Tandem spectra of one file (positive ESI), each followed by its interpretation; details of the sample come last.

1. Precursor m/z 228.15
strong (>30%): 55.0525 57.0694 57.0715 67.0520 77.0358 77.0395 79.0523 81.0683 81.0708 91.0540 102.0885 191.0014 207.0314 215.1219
Small ions: 91.0540 C7H7+. Often a marker: 91.0540 (benzyl or tropylium); isomers are possible. Retention 1582 s.

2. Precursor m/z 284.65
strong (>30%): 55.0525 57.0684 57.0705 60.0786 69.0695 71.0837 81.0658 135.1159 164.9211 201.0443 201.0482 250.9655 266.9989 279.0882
Small ions: 69.0695 C5H9+. Retention 1136 s.

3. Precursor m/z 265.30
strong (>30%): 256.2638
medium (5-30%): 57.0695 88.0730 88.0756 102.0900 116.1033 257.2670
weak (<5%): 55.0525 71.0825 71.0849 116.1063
Small ions: 57.0695 C4H9+. Retention 1378 s.

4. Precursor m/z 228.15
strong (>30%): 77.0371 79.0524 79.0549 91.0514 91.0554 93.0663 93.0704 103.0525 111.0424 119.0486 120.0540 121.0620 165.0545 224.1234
Small ions: 93.0704 C7H9+. Retention 2339 s.

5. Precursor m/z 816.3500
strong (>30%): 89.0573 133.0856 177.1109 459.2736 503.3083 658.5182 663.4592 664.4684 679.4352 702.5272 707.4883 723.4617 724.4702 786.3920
Small ions: 133.0856 C6H13O3+. Often a marker: 133.0856 (polyethylene glycol unit); isomers are possible. Retention 1273 s.

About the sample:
Source given for the study: Water
Study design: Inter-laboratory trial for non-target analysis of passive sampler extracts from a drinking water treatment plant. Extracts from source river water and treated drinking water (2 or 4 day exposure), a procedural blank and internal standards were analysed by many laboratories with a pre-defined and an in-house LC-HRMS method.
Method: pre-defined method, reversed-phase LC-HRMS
Material: drinking water passive sampler extract
